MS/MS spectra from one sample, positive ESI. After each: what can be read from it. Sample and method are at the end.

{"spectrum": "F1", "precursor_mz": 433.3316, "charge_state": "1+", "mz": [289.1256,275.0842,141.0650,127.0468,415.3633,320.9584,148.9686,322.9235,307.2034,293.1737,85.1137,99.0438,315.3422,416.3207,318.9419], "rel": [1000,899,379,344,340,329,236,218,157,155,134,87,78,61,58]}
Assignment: Ion formula probably C27H45O4+. This scan alone may not settle the call. Much of the strong signal is not assigned to this ion. Elutes at 43.9 min.

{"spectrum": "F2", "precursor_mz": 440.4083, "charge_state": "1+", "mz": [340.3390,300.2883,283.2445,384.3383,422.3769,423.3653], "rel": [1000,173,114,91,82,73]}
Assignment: The ion is C27H54NO3+. This scan alone may not settle the call. Much of the strong signal is not assigned to this ion. Elutes at 44.4 min.

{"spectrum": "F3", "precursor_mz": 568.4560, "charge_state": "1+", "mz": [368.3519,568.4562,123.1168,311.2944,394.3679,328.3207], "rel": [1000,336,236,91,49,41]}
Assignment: C33H62NO6+; most likely C33H61NO6 as [M+H]+. No structure assigned. Elutes at 43.0 min.
Peaks:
  123.1168: C9H15+
  311.2944: C20H39O2+
  328.3207: C20H42NO2+
  368.3519: C23H46NO2+
  394.3679: C25H48NO2+ loss of C8H14O4
  568.4562: C33H62NO6+ precursor
Possible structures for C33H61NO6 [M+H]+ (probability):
  CCCCCCCCCCCCCCCCCC(=O)OCCN1C(C)(C)CC(OC(=O)CCC(=O)O)CC1(C)C (in silico): 0.21
  not listed: 0.79

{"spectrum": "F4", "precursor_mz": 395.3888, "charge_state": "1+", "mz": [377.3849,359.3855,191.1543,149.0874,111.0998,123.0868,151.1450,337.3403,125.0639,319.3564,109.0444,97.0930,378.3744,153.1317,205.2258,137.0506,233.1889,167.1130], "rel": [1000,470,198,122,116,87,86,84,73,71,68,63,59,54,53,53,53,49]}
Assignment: The ion is C26H51O2+. This scan alone may not settle the call. Much of the strong signal is not assigned to this ion. Elutes at 44.1 min.

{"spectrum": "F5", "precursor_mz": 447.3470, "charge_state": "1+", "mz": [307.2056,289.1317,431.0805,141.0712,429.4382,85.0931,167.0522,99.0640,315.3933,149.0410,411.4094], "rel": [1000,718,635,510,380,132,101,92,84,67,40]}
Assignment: Ion formula probably C28H47O4+. Much of the strong signal is not assigned to this ion. Elutes at 43.5 min.

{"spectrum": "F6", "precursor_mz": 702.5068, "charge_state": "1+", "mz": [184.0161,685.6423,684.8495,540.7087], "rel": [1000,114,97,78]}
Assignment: Tentatively the lipid PC 30:2 (C38H72NO8P, [M+H]+). This scan alone may not settle the call. Elutes at 43.9 min.
Peaks:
  184.0161: C7H7NO3P+

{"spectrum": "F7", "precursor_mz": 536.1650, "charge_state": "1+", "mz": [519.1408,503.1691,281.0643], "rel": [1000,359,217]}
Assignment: Reads as siloxane background ion. This scan alone may not settle the call. Elutes at 44.2 min.

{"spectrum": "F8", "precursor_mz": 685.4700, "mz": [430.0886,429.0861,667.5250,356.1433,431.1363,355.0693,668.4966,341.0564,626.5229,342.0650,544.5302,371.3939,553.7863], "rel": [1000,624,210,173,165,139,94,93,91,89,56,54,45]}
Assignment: Reads as siloxane background ion. This scan alone may not settle the call. Elutes at 43.8 min.

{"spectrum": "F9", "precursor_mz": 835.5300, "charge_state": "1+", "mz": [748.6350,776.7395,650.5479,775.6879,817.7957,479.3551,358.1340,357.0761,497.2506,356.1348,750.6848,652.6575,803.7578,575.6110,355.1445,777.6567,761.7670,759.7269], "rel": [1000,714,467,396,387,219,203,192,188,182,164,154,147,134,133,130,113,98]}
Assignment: Ion formula probably C43H80O13P+. This ion alone may not settle the call. Much of the strong signal is not assigned to this ion. Elutes at 44.4 min.

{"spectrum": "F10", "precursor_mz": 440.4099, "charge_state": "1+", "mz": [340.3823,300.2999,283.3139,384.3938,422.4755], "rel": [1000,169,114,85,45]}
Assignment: The ion is C27H54NO3+. This scan alone may not settle the call. Much of the strong signal is not assigned to this ion. Elutes at 43.3 min.

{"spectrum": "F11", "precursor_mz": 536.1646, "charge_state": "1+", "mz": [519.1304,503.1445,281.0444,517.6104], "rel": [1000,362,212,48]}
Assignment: Reads as siloxane background ion. This scan alone may not settle the call. Elutes at 43.1 min.

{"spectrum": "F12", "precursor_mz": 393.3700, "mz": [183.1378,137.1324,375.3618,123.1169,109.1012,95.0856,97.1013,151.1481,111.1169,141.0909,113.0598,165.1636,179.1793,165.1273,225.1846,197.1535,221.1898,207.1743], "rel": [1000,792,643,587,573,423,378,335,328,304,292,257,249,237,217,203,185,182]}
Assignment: Ion formula probably C26H49O2+. Elutes at 43.7 min.
Peaks:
  95.0856: C7H11+
  97.1013: C7H13+
  109.1012: C8H13+
  111.1169: C8H15+
  113.0598: C6H9O2+
  123.1169: C9H15+
  137.1324: C10H17+
  141.0909: C8H13O2+
  151.1481: C11H19+
  165.1273: C11H17O+
  165.1636: C12H21+
  179.1793: C13H23+
  183.1378: C11H19O2+
  197.1535: C12H21O2+ loss of C14H28
  207.1743: C14H23O+ loss of C12H26O
  221.1898: C15H25O+ loss of C11H24O
  225.1846: C14H25O2+ loss of C12H24
  375.3618: C26H47O+ loss of H2O

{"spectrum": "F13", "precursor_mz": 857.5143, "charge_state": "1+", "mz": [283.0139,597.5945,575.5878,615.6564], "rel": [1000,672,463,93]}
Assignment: Probably PI 34:2, C43H79O13P, as [M+Na]+. Elutes at 44.3 min.

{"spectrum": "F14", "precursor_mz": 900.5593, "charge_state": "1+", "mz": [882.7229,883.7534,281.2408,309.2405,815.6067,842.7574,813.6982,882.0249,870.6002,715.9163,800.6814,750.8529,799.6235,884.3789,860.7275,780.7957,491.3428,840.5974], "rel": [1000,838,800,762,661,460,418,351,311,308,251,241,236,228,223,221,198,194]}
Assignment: Ion formula probably C47H83NO13P+. Elutes at 43.9 min.

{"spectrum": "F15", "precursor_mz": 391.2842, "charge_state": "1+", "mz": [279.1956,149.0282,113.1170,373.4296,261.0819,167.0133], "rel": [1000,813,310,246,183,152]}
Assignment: Ion formula probably C24H39O4+. Much of the strong signal is not assigned to this ion. Elutes at 42.8 min.

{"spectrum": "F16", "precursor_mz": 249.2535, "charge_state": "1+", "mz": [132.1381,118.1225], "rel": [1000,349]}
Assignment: Fragments with one fitting formula: 132.1381 C7H18NO+, 118.1225 C6H16NO+. Elutes at 42.9 min.

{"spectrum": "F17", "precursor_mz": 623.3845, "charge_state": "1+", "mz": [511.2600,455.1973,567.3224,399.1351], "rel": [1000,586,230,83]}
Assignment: Tentative formulas, best first: C38H56O5P+ (100% of fragment height). Mass differences fit C4H8 to 567.3224. Elutes at 43.1 min.

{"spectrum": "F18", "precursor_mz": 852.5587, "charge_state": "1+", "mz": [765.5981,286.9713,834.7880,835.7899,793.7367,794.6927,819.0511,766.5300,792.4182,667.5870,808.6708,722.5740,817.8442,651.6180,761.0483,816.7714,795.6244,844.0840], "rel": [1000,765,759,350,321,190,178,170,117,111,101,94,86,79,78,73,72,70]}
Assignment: Ion formula probably C43H83NO13P+. This ion alone may not settle the call. Elutes at 44.1 min.

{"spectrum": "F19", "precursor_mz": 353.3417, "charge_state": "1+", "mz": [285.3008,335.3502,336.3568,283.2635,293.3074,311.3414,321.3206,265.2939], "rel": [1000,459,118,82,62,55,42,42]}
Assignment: The ion is C23H45O2+. This scan alone may not settle the call. Much of the strong signal is not assigned to this ion. Elutes at 43.4 min.

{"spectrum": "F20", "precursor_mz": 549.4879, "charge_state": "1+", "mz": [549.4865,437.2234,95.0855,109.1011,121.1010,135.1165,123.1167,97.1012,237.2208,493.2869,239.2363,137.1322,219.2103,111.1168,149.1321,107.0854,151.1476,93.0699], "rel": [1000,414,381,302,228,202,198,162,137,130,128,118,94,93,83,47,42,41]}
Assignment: The ion is C35H65O4+. This scan alone may not settle the call. Elutes at 43.8 min.
Peaks:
  93.0699: C7H9+
  95.0855: C7H11+
  97.1012: C7H13+
  107.0854: C8H11+
  109.1011: C8H13+
  111.1168: C8H15+
  121.1010: C9H13+
  123.1167: C9H15+
  135.1165: C10H15+
  137.1322: C10H17+
  149.1321: C11H17+
  151.1476: C11H19+
  219.2103: C16H27+
  237.2208: C16H29O+
  239.2363: C16H31O+
  549.4865: C35H65O4+ precursor

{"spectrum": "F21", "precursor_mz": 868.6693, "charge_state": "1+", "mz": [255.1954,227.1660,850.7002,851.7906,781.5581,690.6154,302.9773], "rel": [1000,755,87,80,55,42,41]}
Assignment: The ion is C46H94NO13+. Likely class: Glycerolipids. This scan alone may not settle the call. Elutes at 42.9 min.
Peaks:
  227.1660: C16H21N+•
  255.1954: C15H27O3+

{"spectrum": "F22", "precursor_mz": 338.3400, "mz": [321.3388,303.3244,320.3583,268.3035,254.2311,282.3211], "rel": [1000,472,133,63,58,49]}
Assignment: C22H44NO+; most likely C22H43NO as [M+H]+. No structure assigned. This scan alone may not settle the call. Elutes at 44.0 min.

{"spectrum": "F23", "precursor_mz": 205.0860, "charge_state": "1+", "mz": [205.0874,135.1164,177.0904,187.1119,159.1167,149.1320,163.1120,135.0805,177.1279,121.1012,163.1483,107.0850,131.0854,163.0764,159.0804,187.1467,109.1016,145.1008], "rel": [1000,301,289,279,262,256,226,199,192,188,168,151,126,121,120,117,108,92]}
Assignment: The ion is C12H13O3+. This scan alone may not settle the call. Elutes at 43.7 min.

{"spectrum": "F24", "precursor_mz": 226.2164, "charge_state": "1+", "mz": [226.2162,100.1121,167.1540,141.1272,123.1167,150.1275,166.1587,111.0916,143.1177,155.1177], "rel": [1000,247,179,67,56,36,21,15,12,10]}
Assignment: Ion formula probably C14H28NO+. This scan alone may not settle the call. Elutes at 44.3 min.
Peaks:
  100.1121: C6H14N+ loss of C8H14O
  123.1167: C9H15+ loss of C5H13NO
  141.1272: C9H17O+ loss of C5H11N
  166.1587: C11H20N+ loss of C3H8O
  226.2162: C14H28NO+ precursor

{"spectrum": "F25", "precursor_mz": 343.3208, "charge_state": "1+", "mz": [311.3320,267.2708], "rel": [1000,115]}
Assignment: The ion is C21H43O3+. Elutes at 43.4 min.

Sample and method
Source: Homo sapiens
Mass spectrometer: LTQ Orbitrap Velos
Treatment: mock infection (control)
Time: 36 h
Material: primary lung fibroblasts
Method: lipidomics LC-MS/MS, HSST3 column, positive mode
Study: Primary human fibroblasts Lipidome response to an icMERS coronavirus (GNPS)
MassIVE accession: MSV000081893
